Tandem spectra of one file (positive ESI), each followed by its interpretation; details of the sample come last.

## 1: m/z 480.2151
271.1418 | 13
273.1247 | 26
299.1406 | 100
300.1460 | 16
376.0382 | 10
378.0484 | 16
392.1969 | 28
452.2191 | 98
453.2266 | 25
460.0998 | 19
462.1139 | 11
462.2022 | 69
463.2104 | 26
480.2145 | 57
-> C26H30N3O6+; most likely C26H29N3O6 as [M+H]+. No structure assigned. This scan alone may not settle the call. Retention 321 s.
Peak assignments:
480.2145: C26H30N3O6+ (precursor)
462.2022: C26H28N3O5+
452.2191: C25H30N3O5+
392.1969: C23H26N3O3+
299.1406: C17H19N2O3+
273.1247: C15H17N2O3+
Candidates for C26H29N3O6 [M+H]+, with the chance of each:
C=CC1=C(C)C(=Cc2[nH]c(Cc3[nH]c(C=O)c(C)c3CCC(=O)O)c(CCC(=O)O)c2C)NC1=O, p=10%
C=CC1=C(C)C(=O)NC1=Cc1[nH]c(Cc2[nH]c(C=O)c(C)c2CCC(=O)O)c(CCC(=O)O)c1C, p=5%
none of these, p=85%

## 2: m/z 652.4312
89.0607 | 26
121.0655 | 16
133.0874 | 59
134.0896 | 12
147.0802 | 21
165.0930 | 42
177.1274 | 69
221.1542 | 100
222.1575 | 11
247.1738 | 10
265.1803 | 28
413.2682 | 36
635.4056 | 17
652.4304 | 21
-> C32H62NO12+; most likely C32H58O12 as [M+NH4]+. No structure assigned. Retention 336 s.
Peak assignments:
652.4304: C32H62NO12+ (precursor)
635.4056: C32H59O12+
265.1803: C16H25O3+
221.1542: C14H21O2+
177.1274: C12H17O+
147.0802: C10H11O+
133.0874: C6H13O3+
121.0655: C8H9O+
89.0607: C4H9O2+
Candidates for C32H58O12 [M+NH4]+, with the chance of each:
CC(C)(C)c1ccc(OCCOCCOCCOCCOCCOCCOCCOCCOCCOCCOCCO)cc1 (in silico), p=22%
none of these, p=78%

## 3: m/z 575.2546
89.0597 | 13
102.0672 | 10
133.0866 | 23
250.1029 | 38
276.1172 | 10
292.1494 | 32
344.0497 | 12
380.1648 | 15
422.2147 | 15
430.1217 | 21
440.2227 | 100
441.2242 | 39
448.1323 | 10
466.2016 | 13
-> Tentatively para-Hydroxyatorvastatin, CC(C)c1c(C(=O)Nc2ccc(O)cc2)c(-c2ccccc2)c(-c2ccc(F)cc2)n1CCC(O)CC(O)CC(=O)O (C33H35FN2O6, [M+H]+). Class: Pyrroles. Retention 300 s.
Peak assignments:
292.1494: C20H19FN+
276.1172: C19H15FN+
250.1029: C17H13FN+
Candidates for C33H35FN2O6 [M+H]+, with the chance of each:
para-Hydroxyatorvastatin, CC(C)c1c(C(=O)Nc2ccc(O)cc2)c(-c2ccccc2)c(-c2ccc(F)cc2)n1CCC(O)CC(O)CC(=O)O, p=53%
ortho-Hydroxyatorvastatin, CC(C)c1c(C(=O)Nc2ccccc2O)c(-c2ccccc2)c(-c2ccc(F)cc2)n1CCC(O)CC(O)CC(=O)O, p=12%
none of these, p=35%

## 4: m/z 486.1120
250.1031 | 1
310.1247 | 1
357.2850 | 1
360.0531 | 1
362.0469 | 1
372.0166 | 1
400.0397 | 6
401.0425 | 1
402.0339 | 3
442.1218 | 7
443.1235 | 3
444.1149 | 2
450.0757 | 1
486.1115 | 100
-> C23H23ClFNNaO6+; most likely C23H23ClFNO6 as [M+Na]+. No structure assigned. Class: Quinolines and derivatives. Another ion of the same compound would help confirm this. Retention 323 s.
Peak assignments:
486.1115: C23H23ClFNNaO6+ (precursor)
442.1218: C22H23ClFNNaO4+

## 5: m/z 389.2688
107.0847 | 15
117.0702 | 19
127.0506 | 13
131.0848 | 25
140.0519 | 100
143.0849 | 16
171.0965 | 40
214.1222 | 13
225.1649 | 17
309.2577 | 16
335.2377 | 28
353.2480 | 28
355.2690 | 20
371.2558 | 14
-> Composition C24H37O4+; not identified further. Retention 292 s.
Peak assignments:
353.2480: C24H33O2+
335.2377: C24H31O+
309.2577: C23H33+
225.1649: C17H21+
143.0849: C11H11+
131.0848: C10H11+
117.0702: C9H9+
107.0847: C8H11+
Candidates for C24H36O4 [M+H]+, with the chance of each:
3,12-Diketocholanic acid, CC(CCC(=O)O)C1CCC2C3CCC4CC(=O)CCC4(C)C3CC(=O)C12C, p=12%
9(11),(5beta)-Cholenic acid-3alpha-ol-12-one, CC(CCC(=O)O)C1CCC2C3CCC4CC(O)CCC4(C)C3=CC(=O)C12C, p=5%
none of these, p=83%

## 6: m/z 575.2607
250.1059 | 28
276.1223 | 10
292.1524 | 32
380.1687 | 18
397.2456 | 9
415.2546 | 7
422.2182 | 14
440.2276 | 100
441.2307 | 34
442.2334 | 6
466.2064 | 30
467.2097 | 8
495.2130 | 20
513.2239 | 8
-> Tentatively ortho-Hydroxyatorvastatin, CC(C)c1c(C(=O)Nc2ccccc2O)c(-c2ccccc2)c(-c2ccc(F)cc2)n1CCC(O)CC(O)CC(=O)O (C33H35FN2O6, [M+H]+). Retention 339 s.
Peak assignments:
513.2239: C31H30FN2O4+
495.2130: C31H28FN2O3+
415.2546: C28H32FN2+
292.1524: C20H19FN+
276.1223: C15H18NO4+
Candidates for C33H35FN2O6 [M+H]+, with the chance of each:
ortho-Hydroxyatorvastatin, CC(C)c1c(C(=O)Nc2ccccc2O)c(-c2ccccc2)c(-c2ccc(F)cc2)n1CCC(O)CC(O)CC(=O)O, p=56%
para-Hydroxyatorvastatin, CC(C)c1c(C(=O)Nc2ccc(O)cc2)c(-c2ccccc2)c(-c2ccc(F)cc2)n1CCC(O)CC(O)CC(=O)O, p=33%
CC(C)c1c(C(=O)Nc2cccc(O)c2)c(-c2ccccc2)c(-c2ccc(F)cc2)n1CCC(O)CC(O)CC(=O)O, p=6%
none of these, p=5%

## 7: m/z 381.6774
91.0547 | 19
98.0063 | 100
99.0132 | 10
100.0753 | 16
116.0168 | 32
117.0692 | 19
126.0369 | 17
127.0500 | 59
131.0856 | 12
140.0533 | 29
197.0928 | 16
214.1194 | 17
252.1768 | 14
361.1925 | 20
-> Fragments with one fitting formula: 131.0856 C10H11+, 91.0547 C7H7+. Often a marker: 91.0547 (benzyl or tropylium); isomers are possible. Formula: undetermined. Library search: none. Retention 303 s.

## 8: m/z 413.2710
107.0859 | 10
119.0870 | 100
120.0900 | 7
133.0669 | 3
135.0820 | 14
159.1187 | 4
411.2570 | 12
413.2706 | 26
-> [M+Na]+ of C24H38O4; a weak lead is 7alpha-hydroxy-3-oxo-5beta-cholan-24-oate, CC(CCC(=O)O)C1CCC2C3C(O)CC4CC(=O)CCC4(C)C3CCC12C or something close to it. Retention 341 s.
Peak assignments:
413.2706: C24H38NaO4+ (precursor)
135.0820: C9H11O+
119.0870: C9H11+
107.0859: C8H11+
Candidates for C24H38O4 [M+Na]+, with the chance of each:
7alpha-hydroxy-3-oxo-5beta-cholan-24-oate, CC(CCC(=O)O)C1CCC2C3C(O)CC4CC(=O)CCC4(C)C3CCC12C, p=26%
CC(CCC(=O)O)C1CCC2C3CC(=O)C4CC(O)CCC4(C)C3CCC12C, p=17%
Apocholic acid, CC(CCC(=O)O)C1CCC2=C3CCC4CC(O)CCC4(C)C3CC(O)C21C, p=13%
3beta-Hydroxy-11-oxo-5beta-cholan-24-oic Acid, CC(CCC(=O)O)C1CCC2C3CCC4CC(O)CCC4(C)C3C(=O)CC12C, p=7%
none of these, p=37%

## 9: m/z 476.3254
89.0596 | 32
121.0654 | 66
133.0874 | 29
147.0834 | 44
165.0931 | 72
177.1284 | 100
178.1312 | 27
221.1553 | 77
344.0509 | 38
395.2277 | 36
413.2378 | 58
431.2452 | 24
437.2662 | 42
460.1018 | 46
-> Composition C24H46NO8+; not identified further. This scan alone may not settle the call. Retention 331 s.

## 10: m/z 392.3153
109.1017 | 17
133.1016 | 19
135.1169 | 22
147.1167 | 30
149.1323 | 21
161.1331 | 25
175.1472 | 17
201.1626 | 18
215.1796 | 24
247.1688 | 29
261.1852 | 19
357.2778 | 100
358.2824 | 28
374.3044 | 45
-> [M+H]+ of C24H41NO3; a weak lead is CC(CCC(=O)O)C1CCC2C3C(O)CC4CC(N)CCC4(C)C3CCC12C or something close to it. Class: Steroids and steroid derivatives. Retention 287 s.
Peak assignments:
374.3044: C24H40NO2+
357.2778: C24H37O2+
261.1852: C17H25O2+
247.1688: C16H23O2+
215.1796: C16H23+
175.1472: C13H19+
161.1331: C12H17+
149.1323: C11H17+
147.1167: C11H15+
135.1169: C10H15+
133.1016: C10H13+
109.1017: C8H13+
Candidates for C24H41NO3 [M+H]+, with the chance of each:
CC(CCC(=O)O)C1CCC2C3C(O)CC4CC(N)CCC4(C)C3CCC12C, p=12%
CC(CCC(=O)O)C1CCC2C3CCC4CC(N)CCC4(C)C3CC(O)C12C, p=8%
none of these, p=80%

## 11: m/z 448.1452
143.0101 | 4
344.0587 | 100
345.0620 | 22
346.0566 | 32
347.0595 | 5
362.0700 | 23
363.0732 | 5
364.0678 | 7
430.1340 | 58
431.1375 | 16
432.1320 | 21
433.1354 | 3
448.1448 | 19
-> Neutral losses: H2O to 430.1340. Ranked ion formulas (unconfirmed): C22H28NO5P2+, score 0.86. The first would be C22H27NO5P2 as [M+H]+. If C22H28NO5P2+: peaks explained: 430.1340 C22H26NO4P2+, 362.0700 C17H18NO4P2+, 344.0587 C17H16NO3P2+. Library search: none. Retention 366 s.

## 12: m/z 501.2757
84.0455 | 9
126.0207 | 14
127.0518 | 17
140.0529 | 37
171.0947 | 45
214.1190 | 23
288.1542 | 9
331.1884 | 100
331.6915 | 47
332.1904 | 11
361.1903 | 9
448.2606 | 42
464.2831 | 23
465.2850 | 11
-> Fragments with one fitting formula: 84.0455 C4H6NO+. Formula: undetermined. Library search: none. Retention 295 s.

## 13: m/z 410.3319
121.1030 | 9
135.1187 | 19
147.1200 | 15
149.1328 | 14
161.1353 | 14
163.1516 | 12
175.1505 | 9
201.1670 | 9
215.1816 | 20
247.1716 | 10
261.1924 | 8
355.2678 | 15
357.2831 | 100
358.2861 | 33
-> Fragments with one fitting formula: 149.1328 C11H17+. Formula: undetermined. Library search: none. Retention 358 s.

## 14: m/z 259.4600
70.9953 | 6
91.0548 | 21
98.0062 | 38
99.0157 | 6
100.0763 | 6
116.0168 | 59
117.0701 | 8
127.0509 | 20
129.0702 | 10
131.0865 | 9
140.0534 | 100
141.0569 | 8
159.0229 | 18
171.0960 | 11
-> Formula: undetermined. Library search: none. Retention 315 s.

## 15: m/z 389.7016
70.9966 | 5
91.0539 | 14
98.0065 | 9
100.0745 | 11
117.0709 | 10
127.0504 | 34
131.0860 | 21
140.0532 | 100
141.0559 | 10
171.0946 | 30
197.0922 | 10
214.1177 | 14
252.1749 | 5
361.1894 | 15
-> Fragments with one fitting formula: 131.0860 C10H11+, 117.0709 C9H9+. Formula: undetermined. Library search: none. Retention 293 s.

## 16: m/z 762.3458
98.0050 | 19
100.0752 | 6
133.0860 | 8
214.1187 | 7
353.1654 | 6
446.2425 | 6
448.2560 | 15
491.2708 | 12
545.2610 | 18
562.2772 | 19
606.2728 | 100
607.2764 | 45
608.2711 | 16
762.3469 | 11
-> C39H52N7O5S2+; most likely C39H51N7O5S2 as [M+H]+. No structure assigned. Retention 304 s.
Peak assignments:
762.3469: C39H52N7O5S2+ (precursor)
214.1187: C9H16N3O3+
100.0752: C5H10NO+
98.0050: C4H4NS+
Candidates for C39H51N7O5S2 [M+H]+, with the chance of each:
CC(C)c1nc(CNC(=O)NC(CCN2CCOCC2)C(=O)NC(CCC(Cc2ccccc2)NC(=O)OCc2cncs2)Cc2ccccc2)cs1 (in silico), p=12%
CCc1nc(CN(C)C(=O)NC(CCN2CCOCC2)C(=O)NC(CCC(Cc2ccccc2)NC(=O)OCc2cncs2)Cc2ccccc2)cs1 (in silico), p=7%
none of these, p=81%

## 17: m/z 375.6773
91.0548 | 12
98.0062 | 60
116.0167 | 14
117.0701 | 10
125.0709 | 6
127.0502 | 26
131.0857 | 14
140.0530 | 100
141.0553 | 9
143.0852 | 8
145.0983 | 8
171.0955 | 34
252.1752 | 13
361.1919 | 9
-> Fragments with one fitting formula: 131.0857 C10H11+, 117.0701 C9H9+, 91.0548 C7H7+. Formula: undetermined. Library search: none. Retention 307 s.

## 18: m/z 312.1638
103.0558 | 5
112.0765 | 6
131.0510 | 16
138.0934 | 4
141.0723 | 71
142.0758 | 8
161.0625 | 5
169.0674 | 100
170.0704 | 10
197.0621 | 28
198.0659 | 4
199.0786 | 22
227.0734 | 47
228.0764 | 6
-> Tentative composition C16H26NO3S+. Retention 358 s.
Peak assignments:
227.0734: C11H15O3S+
199.0786: C10H15O2S+
197.0621: C10H13O2S+
169.0674: C9H13OS+
161.0625: C7H13O2S+
141.0723: C8H13S+
112.0765: C6H10NO+
103.0558: C8H7+

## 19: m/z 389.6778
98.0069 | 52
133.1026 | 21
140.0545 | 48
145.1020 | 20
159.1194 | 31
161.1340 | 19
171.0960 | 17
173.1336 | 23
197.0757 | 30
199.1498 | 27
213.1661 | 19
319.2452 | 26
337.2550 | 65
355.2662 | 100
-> Fragments with one fitting formula: 173.1336 C13H17+, 161.1340 C12H17+, 145.1020 C11H13+, 133.1026 C10H13+. Formula: undetermined. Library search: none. Retention 332 s.

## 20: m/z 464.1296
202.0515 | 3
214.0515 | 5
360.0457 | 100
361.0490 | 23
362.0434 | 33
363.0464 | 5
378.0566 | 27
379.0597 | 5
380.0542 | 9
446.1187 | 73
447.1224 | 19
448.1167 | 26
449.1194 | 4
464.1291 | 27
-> [M+H]+ of C23H23ClFNO6; a weak lead is COc1cc2c(cc1C(O)c1cccc(Cl)c1F)c(=O)c(C(=O)O)cn2C(CO)C(C)C or something close to it. Retention 322 s.
Peak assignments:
464.1291: C23H24ClFNO6+ (precursor)
446.1187: C23H22ClFNO5+
378.0566: C18H14ClFNO5+
362.0434: C17H13ClNO6+
360.0457: C18H12ClFNO4+
Candidates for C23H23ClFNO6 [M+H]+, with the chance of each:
COc1cc2c(cc1C(O)c1cccc(Cl)c1F)c(=O)c(C(=O)O)cn2C(CO)C(C)C, p=30%
COc1cc2c(cc1Cc1ccc(O)c(Cl)c1F)c(=O)c(C(=O)O)cn2C(CO)C(C)C, p=22%
COc1cc2c(cc1Cc1cccc(Cl)c1F)c(O)c(C(=O)O)c(=O)n2C(CO)C(C)C, p=4%
none of these, p=44%

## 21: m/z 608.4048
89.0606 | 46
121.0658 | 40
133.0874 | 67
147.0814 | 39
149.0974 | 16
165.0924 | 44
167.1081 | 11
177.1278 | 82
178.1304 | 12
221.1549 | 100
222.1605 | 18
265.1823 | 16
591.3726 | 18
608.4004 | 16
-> C30H58NO11+; most likely C30H54O11 as [M+NH4]+. No structure assigned. This scan alone may not settle the call. Retention 334 s.
Peak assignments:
608.4004: C30H58NO11+ (precursor)
591.3726: C30H55O11+
265.1823: C16H25O3+
221.1549: C14H21O2+
177.1278: C12H17O+
167.1081: C10H15O2+
165.0924: C10H13O2+
149.0974: C10H13O+
147.0814: C10H11O+
133.0874: C6H13O3+
121.0658: C8H9O+
89.0606: C4H9O2+
Candidates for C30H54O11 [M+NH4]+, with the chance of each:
CC(C)(C)c1ccc(OCCOCCOCCOCCOCCOCCOCCOCCOCCOCCO)cc1 (in silico), p=16%
CCCCc1ccc(OCCOCCOCCOCCOCCOCCOCCOCCOCCOCCO)cc1, p=5%
none of these, p=79%

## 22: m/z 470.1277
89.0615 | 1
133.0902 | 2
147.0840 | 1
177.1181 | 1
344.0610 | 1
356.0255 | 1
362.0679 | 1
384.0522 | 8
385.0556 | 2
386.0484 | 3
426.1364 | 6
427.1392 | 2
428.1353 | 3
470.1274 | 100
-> Neutral losses: CO2 to 426.1364. Ranked ion formulas (unconfirmed): C24H24NO7S+, score 0.10. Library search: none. Retention 367 s.

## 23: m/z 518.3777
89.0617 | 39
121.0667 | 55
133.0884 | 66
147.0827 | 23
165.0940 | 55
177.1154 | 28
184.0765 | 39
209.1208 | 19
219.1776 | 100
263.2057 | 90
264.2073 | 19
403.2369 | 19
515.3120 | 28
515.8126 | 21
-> Formula: undetermined. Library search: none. Retention 383 s.

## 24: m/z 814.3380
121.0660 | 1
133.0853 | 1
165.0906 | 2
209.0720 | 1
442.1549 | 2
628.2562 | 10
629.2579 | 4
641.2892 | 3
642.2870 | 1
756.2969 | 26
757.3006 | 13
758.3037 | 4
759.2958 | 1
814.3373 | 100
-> Tentatively CN(Cc1csc(C(C)(C)O)n1)C(=O)NC(CCN1CCOCC1)C(=O)NC(CCC(Cc1ccccc1)NC(=O)OCc1cncs1)Cc1ccccc1 (C40H53N7O6S2, [M+Na]+). Retention 285 s.
Peak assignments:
814.3373: C40H53N7NaO6S2+ (precursor)
165.0906: C10H13O2+
121.0660: C8H9O+
Candidates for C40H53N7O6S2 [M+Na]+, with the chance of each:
CN(Cc1csc(C(C)(C)O)n1)C(=O)NC(CCN1CCOCC1)C(=O)NC(CCC(Cc1ccccc1)NC(=O)OCc1cncs1)Cc1ccccc1, p=69%
none of these, p=31%

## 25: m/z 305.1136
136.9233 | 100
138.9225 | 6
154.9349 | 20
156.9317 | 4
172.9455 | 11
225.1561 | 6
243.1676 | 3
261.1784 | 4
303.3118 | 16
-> Tentative composition C18H18NaO3+. Another ion of the same compound would help confirm this. Much of the strong signal is not assigned to this ion. Retention 349 s.

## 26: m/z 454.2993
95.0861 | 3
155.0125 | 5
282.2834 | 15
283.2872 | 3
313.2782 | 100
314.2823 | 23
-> Tentative composition C22H42N2NaO6+. The selected precursor is its M+1 isotope peak. Retention 384 s.

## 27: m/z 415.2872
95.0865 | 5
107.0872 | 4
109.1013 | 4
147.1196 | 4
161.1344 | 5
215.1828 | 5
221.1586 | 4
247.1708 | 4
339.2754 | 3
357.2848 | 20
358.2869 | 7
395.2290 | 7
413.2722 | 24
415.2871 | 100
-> Tentative composition C26H39O4+. May be an in-source fragment. Retention 357 s.

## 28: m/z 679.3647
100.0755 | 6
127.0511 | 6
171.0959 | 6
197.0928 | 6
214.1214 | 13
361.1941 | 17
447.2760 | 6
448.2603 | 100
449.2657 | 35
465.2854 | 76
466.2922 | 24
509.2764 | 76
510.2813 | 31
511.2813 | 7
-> [M+H]+ of C36H50N6O5S; a weak lead is CC(C)c1nc(CN(C)C(=O)NC(CCN2CCOCC2)C(=O)NC(CCC(Cc2ccccc2)NC(=O)O)Cc2ccccc2)cs1 or something close to it. Class: Carboxylic acids and derivatives. Retention 313 s.
Peak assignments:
466.2922: C28H40N3OS+
197.0928: C9H13N2O3+
171.0959: C8H15N2S+
127.0511: C5H7N2O2+
100.0755: C5H10NO+
Candidates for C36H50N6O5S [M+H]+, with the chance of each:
CC(C)c1nc(CN(C)C(=O)NC(CCN2CCOCC2)C(=O)NC(CCC(Cc2ccccc2)NC(=O)O)Cc2ccccc2)cs1, p=39%
none of these, p=61%

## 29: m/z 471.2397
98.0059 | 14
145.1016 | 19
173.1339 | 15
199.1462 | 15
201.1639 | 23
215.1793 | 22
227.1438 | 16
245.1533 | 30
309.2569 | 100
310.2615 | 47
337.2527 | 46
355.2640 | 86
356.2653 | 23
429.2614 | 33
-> C24H39O7S+; most likely C24H38O7S as [M+H]+. No structure assigned. Retention 292 s.

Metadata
Organism or sample type: Homo sapiens
MS platform: maXis
Preparation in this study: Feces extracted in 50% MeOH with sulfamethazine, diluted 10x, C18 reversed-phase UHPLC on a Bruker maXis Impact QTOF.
Treatment: with buffer
Method: C18 RP-UHPLC, Bruker maXis Impact
Extract: 50% methanol
Material: feces
Clinical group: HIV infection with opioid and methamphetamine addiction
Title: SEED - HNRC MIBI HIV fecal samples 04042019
Keywords: CMI, SEED, HIV, fecal, Human
